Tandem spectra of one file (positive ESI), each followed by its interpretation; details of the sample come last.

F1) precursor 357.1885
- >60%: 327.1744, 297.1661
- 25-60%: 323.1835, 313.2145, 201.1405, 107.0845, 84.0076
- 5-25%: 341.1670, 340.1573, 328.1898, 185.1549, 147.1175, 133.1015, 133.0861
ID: Neutral losses: C2H4O2 to 297.1661. Low-mass fragments fit 147.1175 C11H15+, 133.1015 C10H13+, 133.0861 C6H13O3+, 107.0845 C8H11+, 84.0076 C3H2NO2+. No formula scored well. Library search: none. Observed at 179 s.

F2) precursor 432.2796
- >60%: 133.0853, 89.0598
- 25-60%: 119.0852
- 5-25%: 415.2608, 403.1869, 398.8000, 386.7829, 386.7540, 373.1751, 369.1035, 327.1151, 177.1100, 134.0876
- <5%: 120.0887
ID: [M+NH4]+ of C18H38O10, probably Nonaethylene glycol, OCCOCCOCCOCCOCCOCCOCCOCCOCCO. Likely class: Organooxygen compounds. This scan alone may not settle the call. Observed at 182 s.
Assigned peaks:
  89.0598: C4H9O2+
  119.0852: C9H11+
  133.0853: C6H13O3+
Ranked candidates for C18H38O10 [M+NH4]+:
  Nonaethylene glycol, OCCOCCOCCOCCOCCOCCOCCOCCOCCO 71%
  none of these 29%

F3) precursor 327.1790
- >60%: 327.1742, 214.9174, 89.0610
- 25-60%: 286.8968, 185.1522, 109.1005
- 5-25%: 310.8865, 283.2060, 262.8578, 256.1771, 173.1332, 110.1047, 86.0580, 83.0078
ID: Low-mass fragments fit 173.1332 C13H17+, 109.1005 C8H13+. No formula scored well. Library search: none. Observed at 183 s.

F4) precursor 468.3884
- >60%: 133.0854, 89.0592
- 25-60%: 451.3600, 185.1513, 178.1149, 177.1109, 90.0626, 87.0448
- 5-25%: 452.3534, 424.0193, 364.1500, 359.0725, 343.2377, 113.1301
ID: Ion formula probably C24H54NO7+. This scan alone may not settle the call. Observed at 211 s.

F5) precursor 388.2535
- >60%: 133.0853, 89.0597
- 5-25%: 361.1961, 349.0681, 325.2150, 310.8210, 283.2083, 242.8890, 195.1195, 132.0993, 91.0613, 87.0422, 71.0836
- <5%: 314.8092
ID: [M+NH4]+ of C16H34O9, probably Octaethylene glycol, OCCOCCOCCOCCOCCOCCOCCOCCO. This scan alone may not settle the call. Observed at 219 s.
Assigned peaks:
  89.0597: C4H9O2+
  133.0853: C6H13O3+
Ranked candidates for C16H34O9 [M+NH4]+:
  Octaethylene glycol, OCCOCCOCCOCCOCCOCCOCCOCCO 78%
  none of these 22%

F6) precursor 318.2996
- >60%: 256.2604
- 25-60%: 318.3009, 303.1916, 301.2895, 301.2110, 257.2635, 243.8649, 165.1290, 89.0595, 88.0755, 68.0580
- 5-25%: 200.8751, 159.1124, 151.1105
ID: Ion formula probably C18H40NO3+. Much of the strong signal is not assigned to this ion. Observed at 235 s.

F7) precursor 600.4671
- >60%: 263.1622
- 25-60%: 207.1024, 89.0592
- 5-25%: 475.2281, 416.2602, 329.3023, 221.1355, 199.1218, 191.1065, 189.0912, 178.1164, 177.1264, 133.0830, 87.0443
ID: Composition C30H66NO10+; not identified further. This scan alone may not settle the call. Observed at 370 s.

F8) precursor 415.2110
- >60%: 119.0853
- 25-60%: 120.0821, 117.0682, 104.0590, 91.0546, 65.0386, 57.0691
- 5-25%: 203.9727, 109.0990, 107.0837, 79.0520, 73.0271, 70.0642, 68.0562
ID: Low-mass fragments fit 119.0853 C9H11+, 91.0546 C7H7+, 70.0642 C4H8N+, 65.0386 C5H5+, 57.0691 C4H9+. No formula scored well. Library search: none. Observed at 517 s.

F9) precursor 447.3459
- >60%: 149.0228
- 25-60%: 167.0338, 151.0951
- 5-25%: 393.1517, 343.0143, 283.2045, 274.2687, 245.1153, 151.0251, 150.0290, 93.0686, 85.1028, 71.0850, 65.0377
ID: C28H47O4+; most likely C28H46O4 as [M+H]+. No structure assigned. Likely class: Benzene and substituted derivatives. Observed at 617 s.
Assigned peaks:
  65.0377: C5H5+
  71.0850: C5H11+
  149.0228: C8H5O3+
  167.0338: C8H7O4+
Ranked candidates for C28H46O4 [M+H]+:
  CC(CCC(=O)OCC=CCO)C1CCC2C3C(O)CC4CCCCC4(C)C3CCC12C 12%
  bis(2-propylheptyl) benzene-1,2-dicarboxylate, CCCCCC(CCC)COC(=O)c1ccccc1C(=O)OCC(CCC)CCCCC 7%
  none of these 81%

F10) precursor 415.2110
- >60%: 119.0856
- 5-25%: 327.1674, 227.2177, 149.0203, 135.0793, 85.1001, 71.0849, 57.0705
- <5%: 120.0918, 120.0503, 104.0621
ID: Ion formula probably C24H31O6+. Observed at 620 s.
Assigned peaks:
  57.0705: C4H9+
  71.0849: C5H11+
  119.0856: C9H11+
Ranked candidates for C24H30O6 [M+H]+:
  Austinoneol, C=C1C2(C)CC3=C(C)C4(C=CC(=O)OC4(C)C)CCC3(C)C1(C(=O)OC)C(=O)C2O 31%
  none of these 69%

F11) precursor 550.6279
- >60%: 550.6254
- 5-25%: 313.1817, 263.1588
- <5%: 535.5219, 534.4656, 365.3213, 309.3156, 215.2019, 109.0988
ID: Ion formula probably C38H80N+. Observed at 697 s.

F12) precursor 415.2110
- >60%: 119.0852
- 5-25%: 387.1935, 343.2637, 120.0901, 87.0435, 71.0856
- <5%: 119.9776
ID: Ion formula probably C24H31O6+. Observed at 799 s.
Assigned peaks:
  71.0856: C5H11+
  87.0435: C4H7O2+
  119.0852: C9H11+
Ranked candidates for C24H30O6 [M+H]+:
  Dimethyldibenzylidene sorbitol, Cc1ccc(C2OC3COC(c4ccc(C)c(C)c4)OC3C(C(O)CO)O2)cc1C 14%
  CCc1ccc(C2OC3COC(c4ccc(CC)cc4)OC3C(C(O)CO)O2)cc1 4%
  none of these 82%

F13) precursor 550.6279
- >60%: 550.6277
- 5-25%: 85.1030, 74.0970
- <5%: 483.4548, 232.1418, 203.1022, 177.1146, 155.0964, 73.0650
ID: Ion formula probably C38H80N+. Observed at 843 s.

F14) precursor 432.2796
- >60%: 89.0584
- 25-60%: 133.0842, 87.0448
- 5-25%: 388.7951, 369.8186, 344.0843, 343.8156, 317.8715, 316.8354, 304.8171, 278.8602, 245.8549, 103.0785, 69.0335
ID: Ion formula probably C18H42NO10+. This scan alone may not settle the call. Much of the strong signal is not assigned to this ion. Observed at 896 s.

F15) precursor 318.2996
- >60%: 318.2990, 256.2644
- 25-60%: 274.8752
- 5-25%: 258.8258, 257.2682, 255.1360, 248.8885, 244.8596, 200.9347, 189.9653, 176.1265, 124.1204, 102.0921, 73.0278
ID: Ion formula probably C18H40NO3+. Much of the strong signal is not assigned to this ion. Observed at 913 s.

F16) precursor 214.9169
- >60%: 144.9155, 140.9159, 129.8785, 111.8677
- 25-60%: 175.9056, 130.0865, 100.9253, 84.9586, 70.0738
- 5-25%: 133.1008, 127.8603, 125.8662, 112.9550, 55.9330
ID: Reads as inorganic or metal-containing ion. Observed at 921 s.

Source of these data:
Organism: Tunicata
MS platform: 6545 Q-TOF LC/MS
Preparation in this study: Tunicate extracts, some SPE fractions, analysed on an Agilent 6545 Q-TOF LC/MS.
Method: Agilent 6545 Q-TOF LC/MS
Material: tunicate
Study: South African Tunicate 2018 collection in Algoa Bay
